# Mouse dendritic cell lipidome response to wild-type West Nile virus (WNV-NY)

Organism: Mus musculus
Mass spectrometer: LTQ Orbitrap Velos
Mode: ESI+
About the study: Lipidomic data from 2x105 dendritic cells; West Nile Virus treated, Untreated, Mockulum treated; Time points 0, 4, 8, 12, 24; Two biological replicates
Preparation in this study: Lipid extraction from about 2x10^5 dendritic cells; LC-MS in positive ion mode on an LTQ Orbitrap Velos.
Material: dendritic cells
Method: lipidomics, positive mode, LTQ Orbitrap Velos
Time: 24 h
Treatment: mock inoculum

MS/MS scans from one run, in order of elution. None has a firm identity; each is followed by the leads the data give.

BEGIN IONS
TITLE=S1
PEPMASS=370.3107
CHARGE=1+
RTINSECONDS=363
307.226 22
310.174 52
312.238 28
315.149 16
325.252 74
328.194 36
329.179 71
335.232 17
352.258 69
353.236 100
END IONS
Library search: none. No confident formula. Precursor loses C2H7N to 325.252.

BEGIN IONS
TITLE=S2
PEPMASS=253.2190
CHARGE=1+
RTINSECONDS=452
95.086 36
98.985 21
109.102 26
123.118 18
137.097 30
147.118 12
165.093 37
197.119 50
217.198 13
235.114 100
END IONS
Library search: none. No confident formula. Precursor loses 2 H2O to 217.198. Low-mass fragments fit 137.097 C9H13O+, 123.118 C9H15+, 109.102 C8H13+.

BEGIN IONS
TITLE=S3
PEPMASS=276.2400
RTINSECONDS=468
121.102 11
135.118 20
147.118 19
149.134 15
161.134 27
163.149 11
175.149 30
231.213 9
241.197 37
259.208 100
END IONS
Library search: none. No confident formula.

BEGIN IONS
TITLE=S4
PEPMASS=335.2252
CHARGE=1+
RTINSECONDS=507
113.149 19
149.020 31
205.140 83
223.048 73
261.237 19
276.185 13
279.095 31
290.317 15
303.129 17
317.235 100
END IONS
Best ion formula, uncertain: C20H31O4+. This scan alone may not settle the call. Some main peaks are unassigned, so the spectrum may be mixed.

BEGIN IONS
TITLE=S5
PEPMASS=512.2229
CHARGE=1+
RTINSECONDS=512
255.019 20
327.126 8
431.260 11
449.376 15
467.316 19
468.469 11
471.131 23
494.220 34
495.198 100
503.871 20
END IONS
Best ion formula, uncertain: C30H30N3O5+.

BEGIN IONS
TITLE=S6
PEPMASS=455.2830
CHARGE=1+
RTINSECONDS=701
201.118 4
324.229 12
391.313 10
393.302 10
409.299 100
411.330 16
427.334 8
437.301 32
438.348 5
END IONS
Best ion formula, uncertain: C28H39O5+. This scan alone may not settle the call. Some main peaks are unassigned, so the spectrum may be mixed.

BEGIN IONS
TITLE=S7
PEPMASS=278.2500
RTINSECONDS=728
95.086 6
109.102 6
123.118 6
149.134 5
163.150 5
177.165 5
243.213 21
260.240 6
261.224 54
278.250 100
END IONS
Assigned ions: 261.224 C18H29O+, 243.213 C18H27+. A weak lead: FA 18:3 amide, C18H31NO, [M+H]+.

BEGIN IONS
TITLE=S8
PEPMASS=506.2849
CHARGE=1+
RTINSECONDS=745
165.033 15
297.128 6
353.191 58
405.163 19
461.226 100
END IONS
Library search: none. Candidate ion formulas, none certain: C24H46NO6P2+, score 0.20. Precursor loses C2H7N to 461.226.

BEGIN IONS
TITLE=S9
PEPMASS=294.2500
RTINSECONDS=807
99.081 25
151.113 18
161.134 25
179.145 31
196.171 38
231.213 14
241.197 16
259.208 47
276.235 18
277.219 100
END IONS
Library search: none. No confident formula.

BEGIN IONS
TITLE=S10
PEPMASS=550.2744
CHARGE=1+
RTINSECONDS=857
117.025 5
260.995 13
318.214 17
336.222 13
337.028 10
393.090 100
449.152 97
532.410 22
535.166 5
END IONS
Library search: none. No confident formula.

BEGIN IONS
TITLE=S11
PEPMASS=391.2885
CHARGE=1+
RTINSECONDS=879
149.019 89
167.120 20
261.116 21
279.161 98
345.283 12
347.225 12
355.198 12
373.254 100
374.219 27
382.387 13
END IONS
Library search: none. No confident formula. Precursor loses CH2O2 to 345.283. Low-mass fragments fit 167.120 C9H15N2O+.

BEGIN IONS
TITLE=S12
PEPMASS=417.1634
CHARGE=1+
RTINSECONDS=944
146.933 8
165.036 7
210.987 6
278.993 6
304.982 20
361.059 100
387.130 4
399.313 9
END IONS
Best ion formula, uncertain: C19H31O6P2+. This scan alone may not settle the call. Some main peaks are unassigned, so the spectrum may be mixed.

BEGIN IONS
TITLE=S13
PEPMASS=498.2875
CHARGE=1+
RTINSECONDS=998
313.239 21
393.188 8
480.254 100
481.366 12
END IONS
Best ion formula, uncertain: C22H45NO9P+. Some main peaks are unassigned, so the spectrum may be mixed.

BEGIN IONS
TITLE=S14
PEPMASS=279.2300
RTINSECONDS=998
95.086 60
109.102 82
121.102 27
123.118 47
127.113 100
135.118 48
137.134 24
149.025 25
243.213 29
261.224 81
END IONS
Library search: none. No confident formula. Low-mass fragments fit 127.113 C8H15O+.

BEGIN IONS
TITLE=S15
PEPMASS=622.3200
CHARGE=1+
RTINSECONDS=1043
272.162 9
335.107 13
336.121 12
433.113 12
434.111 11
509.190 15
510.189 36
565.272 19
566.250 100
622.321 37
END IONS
Best ion formula, uncertain: C33H51O7P2+. What was isolated is the M+1 isotope of that ion.

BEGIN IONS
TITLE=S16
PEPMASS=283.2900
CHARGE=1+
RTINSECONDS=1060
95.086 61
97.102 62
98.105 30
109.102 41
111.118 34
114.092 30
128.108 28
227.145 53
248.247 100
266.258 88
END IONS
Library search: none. No confident formula.

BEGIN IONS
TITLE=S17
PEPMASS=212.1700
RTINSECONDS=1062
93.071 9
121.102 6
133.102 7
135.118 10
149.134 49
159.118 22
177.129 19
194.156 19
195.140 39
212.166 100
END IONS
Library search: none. No confident formula.

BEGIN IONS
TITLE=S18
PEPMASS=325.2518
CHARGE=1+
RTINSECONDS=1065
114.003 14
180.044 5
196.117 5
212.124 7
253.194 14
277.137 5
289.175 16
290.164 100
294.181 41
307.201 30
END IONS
Best ion formula, uncertain: C18H33N2O3+. This ion alone may not settle the call. Some main peaks are unassigned, so the spectrum may be mixed.

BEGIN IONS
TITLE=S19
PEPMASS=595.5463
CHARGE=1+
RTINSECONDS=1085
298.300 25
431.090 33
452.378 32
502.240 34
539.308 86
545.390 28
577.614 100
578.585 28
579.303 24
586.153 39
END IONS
Best ion formula, uncertain: C36H71N2O4+. This ion alone may not settle the call. Some main peaks are unassigned, so the spectrum may be mixed.

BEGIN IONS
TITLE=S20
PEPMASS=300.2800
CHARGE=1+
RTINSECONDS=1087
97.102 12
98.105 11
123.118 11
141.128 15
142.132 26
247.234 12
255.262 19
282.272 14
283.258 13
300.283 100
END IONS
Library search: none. No confident formula. Low-mass fragments fit 97.102 C7H13+.

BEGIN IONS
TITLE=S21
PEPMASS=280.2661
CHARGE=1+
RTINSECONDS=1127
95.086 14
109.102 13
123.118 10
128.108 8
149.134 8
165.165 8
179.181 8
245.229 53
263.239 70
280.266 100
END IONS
Likely the lipid FA 18:2 amide (C18H33NO, [M+H]+).

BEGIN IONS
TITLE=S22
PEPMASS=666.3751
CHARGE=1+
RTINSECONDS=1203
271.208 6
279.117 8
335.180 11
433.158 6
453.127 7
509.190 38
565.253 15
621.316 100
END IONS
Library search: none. Candidate ion formulas, none certain: C35H58NO7P2+, score 0.39. Precursor loses C2H7N to 621.316.

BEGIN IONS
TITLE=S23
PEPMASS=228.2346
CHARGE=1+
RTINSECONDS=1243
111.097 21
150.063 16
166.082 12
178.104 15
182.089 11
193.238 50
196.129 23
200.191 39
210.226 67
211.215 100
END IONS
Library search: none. No confident formula.

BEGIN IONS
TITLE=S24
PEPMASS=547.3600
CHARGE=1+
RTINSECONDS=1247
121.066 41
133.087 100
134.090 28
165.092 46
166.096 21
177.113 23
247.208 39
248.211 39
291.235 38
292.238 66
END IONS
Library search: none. No confident formula. Low-mass fragments fit 165.092 C10H13O2+, 133.087 C6H13O3+, 121.066 C8H9O+. Possible markers: 133.087 (polyethylene glycol unit).

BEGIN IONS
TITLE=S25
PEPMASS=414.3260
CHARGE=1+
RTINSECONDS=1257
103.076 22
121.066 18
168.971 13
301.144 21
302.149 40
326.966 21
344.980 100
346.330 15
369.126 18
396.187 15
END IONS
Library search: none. No confident formula. Low-mass fragments fit 121.066 C8H9O+, 103.076 C5H11O2+.

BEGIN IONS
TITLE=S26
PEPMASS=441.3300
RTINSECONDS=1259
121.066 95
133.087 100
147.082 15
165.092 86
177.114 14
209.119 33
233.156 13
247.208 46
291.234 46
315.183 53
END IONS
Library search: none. No confident formula. Low-mass fragments fit 133.087 C6H13O3+, 121.066 C8H9O+. Possible markers: 133.087 (polyethylene glycol unit).

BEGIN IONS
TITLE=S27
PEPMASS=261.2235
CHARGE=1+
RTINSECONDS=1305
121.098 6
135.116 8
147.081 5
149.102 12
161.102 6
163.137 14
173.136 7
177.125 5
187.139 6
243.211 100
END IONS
Best ion formula, uncertain: C18H29O+.

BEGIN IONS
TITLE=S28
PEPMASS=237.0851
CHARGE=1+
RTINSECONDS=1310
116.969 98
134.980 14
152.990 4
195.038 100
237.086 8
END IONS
Reads as calcium adduct ion (CaC8H21O3S+).

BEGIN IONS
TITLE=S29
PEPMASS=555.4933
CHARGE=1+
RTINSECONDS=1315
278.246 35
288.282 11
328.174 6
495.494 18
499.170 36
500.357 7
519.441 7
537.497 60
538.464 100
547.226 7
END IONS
Best ion formula, uncertain: C36H63N2O2+.

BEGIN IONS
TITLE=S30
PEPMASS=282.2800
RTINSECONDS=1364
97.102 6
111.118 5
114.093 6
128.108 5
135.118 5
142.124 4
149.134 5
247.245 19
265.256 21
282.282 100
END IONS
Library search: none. No confident formula. Low-mass fragments fit 142.124 C8H16NO+, 128.108 C7H14NO+, 114.093 C6H12NO+, 111.118 C8H15+, 97.102 C7H13+.

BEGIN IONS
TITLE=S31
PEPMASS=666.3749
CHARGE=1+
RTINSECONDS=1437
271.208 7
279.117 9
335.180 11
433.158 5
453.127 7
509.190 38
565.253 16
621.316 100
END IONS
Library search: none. Candidate ion formulas, none certain: C35H58NO7P2+, score 0.51. The first would be C35H57NO7P2 as [M+H]+. Assuming C35H58NO7P2+: assigned ions: 621.316 C33H51O7P2+, 565.253 C29H43O7P2+, 509.190 C25H35O7P2+, 335.180 C19H28O3P+. Precursor loses C2H7N to 621.316.

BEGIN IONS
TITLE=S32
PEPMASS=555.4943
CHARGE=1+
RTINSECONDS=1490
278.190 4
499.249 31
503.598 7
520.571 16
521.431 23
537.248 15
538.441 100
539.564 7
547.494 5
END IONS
Best ion formula, uncertain: C36H63N2O2+. This scan alone may not settle the call. Some main peaks are unassigned, so the spectrum may be mixed.

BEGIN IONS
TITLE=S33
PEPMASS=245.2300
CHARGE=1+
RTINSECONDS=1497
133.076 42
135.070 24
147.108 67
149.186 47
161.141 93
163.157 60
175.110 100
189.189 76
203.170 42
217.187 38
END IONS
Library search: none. No confident formula.

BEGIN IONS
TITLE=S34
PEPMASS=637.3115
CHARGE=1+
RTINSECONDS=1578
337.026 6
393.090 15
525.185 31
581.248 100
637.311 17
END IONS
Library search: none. Candidate ion formulas, none certain: C33H51O8P2+, score 0.45. Precursor loses C4H8 to 581.248.
